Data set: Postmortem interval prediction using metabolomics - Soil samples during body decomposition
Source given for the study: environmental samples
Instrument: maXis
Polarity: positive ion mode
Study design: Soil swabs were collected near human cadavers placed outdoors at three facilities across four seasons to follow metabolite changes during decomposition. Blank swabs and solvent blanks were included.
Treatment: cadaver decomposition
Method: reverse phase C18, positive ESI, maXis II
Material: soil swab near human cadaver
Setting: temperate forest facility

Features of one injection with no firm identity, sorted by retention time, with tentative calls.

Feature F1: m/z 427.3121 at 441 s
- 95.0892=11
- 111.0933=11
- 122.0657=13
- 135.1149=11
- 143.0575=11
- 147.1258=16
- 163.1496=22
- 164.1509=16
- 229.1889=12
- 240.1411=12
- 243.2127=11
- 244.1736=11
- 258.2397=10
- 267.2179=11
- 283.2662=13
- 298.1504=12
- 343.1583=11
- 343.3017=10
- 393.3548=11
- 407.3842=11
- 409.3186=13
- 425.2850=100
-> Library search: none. No formula scored well. By mass alone: 163.1496 C12H19+, 147.1258 C5H15N4O+, 111.0933 C6H11N2+.

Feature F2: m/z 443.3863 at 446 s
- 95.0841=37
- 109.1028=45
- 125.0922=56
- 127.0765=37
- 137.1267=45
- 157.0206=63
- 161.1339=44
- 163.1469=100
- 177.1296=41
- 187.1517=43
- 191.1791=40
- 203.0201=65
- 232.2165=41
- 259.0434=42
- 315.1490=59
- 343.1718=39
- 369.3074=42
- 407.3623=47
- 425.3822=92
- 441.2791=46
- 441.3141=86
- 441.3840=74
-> Tentative composition C30H51O2+.

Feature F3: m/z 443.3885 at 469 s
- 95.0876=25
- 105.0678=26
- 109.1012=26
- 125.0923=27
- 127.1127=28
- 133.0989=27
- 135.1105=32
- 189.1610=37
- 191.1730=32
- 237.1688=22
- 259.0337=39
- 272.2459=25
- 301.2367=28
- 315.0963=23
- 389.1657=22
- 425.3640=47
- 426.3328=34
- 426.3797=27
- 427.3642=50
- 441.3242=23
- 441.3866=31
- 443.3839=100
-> Tentative composition C30H51O2+. Another ion of the same compound would help confirm this. Much of the strong signal is not assigned to this ion.

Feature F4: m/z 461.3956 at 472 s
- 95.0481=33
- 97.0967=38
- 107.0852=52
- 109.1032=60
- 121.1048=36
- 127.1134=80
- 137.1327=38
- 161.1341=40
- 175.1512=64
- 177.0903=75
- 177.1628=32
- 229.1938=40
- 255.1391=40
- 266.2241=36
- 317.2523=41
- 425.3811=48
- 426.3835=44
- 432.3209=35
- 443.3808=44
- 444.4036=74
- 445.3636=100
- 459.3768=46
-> Tentative composition C30H53O3+. Much of the strong signal is not assigned to this ion.

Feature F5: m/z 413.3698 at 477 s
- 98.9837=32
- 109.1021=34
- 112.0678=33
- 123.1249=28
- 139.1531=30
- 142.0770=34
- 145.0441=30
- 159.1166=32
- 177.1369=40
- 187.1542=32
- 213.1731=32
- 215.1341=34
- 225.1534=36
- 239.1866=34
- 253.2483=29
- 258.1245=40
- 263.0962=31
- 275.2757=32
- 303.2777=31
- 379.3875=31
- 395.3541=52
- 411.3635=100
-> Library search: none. No formula scored well. By mass alone: 109.1021 C8H13+.

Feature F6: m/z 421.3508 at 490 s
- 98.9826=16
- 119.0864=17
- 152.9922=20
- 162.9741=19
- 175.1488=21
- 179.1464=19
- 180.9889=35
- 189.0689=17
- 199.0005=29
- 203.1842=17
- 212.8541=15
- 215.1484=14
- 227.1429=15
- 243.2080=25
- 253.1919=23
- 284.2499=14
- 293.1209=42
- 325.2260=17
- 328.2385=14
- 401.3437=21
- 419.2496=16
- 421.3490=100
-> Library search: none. No formula scored well. Losses from the precursor: HF to 401.3437.

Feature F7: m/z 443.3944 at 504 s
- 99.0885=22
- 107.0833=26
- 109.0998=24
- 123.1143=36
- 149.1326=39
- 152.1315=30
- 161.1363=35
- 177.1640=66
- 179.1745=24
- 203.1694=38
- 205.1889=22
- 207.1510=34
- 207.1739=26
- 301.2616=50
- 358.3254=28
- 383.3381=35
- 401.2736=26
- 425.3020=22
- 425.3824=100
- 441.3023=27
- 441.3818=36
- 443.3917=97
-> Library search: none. No formula scored well. Losses from the precursor: H2O to 425.3824.

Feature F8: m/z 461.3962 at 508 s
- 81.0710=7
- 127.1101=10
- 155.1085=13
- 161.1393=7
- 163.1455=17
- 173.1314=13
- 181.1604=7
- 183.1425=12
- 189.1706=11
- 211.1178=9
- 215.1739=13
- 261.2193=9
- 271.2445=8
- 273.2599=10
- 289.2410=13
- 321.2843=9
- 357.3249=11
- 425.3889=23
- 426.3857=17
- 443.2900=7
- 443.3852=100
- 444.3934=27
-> [M+H]+ of C30H52O3; best candidate, uncertain: Protopanaxadiol, CC(C)=CCCC(C)(O)C1CCC2(C)C1C(O)CC1C3(C)CCC(O)C(C)(C)C3CCC12C.
Chance of each structure for C30H52O3 [M+H]+: 62% Protopanaxadiol, CC(C)=CCCC(C)(O)C1CCC2(C)C1C(O)CC1C3(C)CCC(O)C(C)(C)C3CCC12C | 5% (3beta,11alpha,13beta)-3,11,13-Oleananetriol, CC1(C)CCC2(C)CCC3(C)C4(C)CCC5C(C)(C)C(O)CCC5(C)C4C(O)CC3(O)C2C1 | 5% CC(C)=CCCC(C)(O)C1CCC2(C)C1CC(O)C1C3(C)CCC(O)C(C)(C)C3CCC12C | 28% other
Assigned peaks: 81.0710 = C6H9+ | 127.1101 = C8H15O+ | 173.1314 = C13H17+ | 181.1604 = C12H21O+ | 261.2193 = C18H29O+ | 271.2445 = C20H31+ | 273.2599 = C20H33+ | 443.3852 = C30H51O2+ (loss of H2O)

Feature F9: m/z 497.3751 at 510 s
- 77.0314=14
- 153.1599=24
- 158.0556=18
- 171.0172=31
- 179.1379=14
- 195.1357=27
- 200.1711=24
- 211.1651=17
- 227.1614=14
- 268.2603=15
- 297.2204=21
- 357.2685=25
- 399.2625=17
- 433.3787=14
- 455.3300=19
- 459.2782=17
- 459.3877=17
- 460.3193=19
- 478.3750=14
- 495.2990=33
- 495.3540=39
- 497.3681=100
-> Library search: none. No formula scored well. Losses from the precursor: C3H6 to 455.3300.

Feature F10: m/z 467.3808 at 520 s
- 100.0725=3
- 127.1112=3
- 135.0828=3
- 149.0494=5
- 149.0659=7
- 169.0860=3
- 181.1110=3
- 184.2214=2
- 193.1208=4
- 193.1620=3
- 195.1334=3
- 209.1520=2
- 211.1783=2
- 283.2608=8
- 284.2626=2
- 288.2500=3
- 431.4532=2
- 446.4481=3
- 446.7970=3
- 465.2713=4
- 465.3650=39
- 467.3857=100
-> Tentative composition C30H52NaO2+. Another ion of the same compound would help confirm this.

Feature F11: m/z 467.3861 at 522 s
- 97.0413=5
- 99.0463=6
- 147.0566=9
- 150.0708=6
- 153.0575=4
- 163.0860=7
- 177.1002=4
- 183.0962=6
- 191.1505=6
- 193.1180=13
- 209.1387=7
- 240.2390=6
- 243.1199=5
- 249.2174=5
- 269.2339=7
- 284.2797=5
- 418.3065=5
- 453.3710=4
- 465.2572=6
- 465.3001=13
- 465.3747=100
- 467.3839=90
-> Tentative composition C30H52NaO2+. Another ion of the same compound would help confirm this.

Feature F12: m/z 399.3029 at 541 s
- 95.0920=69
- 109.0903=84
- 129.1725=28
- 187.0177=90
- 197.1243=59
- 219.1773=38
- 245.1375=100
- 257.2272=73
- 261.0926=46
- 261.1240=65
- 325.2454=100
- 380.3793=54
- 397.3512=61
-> Tentative composition C28H40Na+. Another ion of the same compound would help confirm this.

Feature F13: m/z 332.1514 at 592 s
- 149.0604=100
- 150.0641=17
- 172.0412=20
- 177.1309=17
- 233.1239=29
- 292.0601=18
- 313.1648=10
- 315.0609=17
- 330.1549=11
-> Composition C18H22NO5+; not identified further. A better scan would help confirm this.
Chance of each structure for C18H18O5 [M+NH4]+: 30% Diethylene glycol dibenzoate, O=C(OCCOCCOC(=O)c1ccccc1)c1ccccc1 | 70% other
Assigned peaks: 149.0604 = C9H9O2+ | 172.0412 = C10H6NO2+
